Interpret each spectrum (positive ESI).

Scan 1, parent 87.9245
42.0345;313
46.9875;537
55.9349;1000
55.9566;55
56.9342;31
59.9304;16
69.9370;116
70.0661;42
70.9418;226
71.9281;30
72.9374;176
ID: Reads as inorganic or metal-containing ion.

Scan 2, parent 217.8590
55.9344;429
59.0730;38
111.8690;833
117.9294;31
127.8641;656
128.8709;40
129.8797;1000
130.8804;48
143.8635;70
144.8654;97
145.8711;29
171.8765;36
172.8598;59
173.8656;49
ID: Reads as inorganic or metal-containing ion.

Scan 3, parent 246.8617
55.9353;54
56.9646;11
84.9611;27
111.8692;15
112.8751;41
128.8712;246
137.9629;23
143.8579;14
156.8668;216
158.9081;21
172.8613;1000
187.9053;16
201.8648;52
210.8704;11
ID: Reads as inorganic or metal-containing ion.

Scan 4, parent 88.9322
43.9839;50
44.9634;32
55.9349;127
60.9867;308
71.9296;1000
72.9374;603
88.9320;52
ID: Reads as inorganic or metal-containing ion.

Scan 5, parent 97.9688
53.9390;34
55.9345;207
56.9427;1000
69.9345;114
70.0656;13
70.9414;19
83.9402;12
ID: Reads as inorganic or metal-containing ion.

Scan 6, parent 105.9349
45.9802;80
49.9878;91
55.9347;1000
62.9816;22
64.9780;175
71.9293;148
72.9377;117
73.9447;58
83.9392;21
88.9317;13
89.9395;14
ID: Reads as inorganic or metal-containing ion.

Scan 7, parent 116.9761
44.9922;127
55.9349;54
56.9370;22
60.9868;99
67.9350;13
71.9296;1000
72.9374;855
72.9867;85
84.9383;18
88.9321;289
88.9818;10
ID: Reads as inorganic or metal-containing ion.

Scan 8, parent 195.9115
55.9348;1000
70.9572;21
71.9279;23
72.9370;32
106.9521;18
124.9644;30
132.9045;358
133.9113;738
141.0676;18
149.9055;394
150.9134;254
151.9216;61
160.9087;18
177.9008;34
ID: Reads as inorganic or metal-containing ion.

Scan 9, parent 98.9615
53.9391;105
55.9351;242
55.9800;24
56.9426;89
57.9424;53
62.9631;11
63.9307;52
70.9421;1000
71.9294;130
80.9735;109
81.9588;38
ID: Reads as inorganic or metal-containing ion.

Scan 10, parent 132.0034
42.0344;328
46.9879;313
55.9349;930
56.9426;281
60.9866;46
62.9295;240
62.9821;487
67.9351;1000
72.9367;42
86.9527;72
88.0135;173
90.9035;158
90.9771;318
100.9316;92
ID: Reads as inorganic or metal-containing ion.

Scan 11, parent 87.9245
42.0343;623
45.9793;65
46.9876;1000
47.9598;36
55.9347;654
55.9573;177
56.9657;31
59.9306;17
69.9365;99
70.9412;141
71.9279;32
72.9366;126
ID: Reads as inorganic or metal-containing ion.

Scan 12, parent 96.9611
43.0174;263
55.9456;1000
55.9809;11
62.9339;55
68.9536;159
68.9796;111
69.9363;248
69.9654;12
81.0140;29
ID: Reads as inorganic or metal-containing ion.

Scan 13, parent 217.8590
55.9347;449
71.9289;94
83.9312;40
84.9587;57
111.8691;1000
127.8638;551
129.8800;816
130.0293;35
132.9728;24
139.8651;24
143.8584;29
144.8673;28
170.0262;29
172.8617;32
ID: Reads as inorganic or metal-containing ion.

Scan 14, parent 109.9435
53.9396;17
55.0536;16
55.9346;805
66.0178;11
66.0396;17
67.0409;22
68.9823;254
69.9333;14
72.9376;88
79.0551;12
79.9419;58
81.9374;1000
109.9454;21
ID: Reads as inorganic or metal-containing ion.

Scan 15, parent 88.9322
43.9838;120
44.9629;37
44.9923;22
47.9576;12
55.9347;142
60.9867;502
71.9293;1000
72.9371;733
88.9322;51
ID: Reads as inorganic or metal-containing ion.

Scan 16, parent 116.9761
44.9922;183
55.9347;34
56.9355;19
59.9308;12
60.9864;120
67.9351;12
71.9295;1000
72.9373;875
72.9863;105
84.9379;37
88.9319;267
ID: Reads as inorganic or metal-containing ion.

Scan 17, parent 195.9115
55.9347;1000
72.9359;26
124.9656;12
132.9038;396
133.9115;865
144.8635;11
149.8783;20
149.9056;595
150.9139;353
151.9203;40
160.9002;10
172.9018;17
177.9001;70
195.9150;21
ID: Reads as inorganic or metal-containing ion.

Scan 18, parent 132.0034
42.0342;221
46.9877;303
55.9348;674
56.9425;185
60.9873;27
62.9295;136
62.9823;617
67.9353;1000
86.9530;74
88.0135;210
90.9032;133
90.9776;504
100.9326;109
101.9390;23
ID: Reads as inorganic or metal-containing ion.

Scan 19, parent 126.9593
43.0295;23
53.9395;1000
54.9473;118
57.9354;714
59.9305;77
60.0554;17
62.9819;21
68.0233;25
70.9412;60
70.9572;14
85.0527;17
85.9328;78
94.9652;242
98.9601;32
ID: Reads as inorganic or metal-containing ion.

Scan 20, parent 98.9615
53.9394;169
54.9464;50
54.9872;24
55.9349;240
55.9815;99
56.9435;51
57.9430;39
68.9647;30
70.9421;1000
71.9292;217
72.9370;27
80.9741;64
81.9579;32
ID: Reads as inorganic or metal-containing ion.

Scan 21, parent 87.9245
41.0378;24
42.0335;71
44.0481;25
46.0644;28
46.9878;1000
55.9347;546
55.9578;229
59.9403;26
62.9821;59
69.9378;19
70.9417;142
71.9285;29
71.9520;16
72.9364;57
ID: Reads as inorganic or metal-containing ion.

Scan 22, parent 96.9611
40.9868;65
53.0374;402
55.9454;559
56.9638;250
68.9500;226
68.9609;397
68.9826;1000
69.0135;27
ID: Reads as inorganic or metal-containing ion.

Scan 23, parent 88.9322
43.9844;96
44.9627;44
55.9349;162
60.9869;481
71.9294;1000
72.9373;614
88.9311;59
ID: Reads as inorganic or metal-containing ion.

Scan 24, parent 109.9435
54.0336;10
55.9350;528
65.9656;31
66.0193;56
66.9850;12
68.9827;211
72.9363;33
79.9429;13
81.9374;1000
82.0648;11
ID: Reads as inorganic or metal-containing ion.

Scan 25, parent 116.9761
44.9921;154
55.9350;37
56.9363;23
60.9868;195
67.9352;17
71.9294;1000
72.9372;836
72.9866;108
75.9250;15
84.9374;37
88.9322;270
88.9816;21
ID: Reads as inorganic or metal-containing ion.

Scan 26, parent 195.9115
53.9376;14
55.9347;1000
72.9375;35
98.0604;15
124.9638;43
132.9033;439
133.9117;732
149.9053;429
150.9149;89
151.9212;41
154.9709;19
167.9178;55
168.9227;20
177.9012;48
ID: Reads as inorganic or metal-containing ion.

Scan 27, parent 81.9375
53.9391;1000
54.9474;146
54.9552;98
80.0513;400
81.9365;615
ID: Reads as inorganic or metal-containing ion.

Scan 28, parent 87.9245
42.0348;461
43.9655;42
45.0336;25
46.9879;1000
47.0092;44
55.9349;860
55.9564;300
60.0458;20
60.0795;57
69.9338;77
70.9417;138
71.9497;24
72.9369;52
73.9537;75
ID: Reads as inorganic or metal-containing ion.

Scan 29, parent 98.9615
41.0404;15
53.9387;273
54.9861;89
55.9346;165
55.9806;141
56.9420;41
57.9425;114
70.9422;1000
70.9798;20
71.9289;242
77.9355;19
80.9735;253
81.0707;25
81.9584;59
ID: Reads as inorganic or metal-containing ion.

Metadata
Source: Homo sapiens
Mass spectrometer: 6545 Q-TOF LC/MS
Data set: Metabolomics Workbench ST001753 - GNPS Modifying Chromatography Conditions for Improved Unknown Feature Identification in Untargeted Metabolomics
Keywords: GNPS
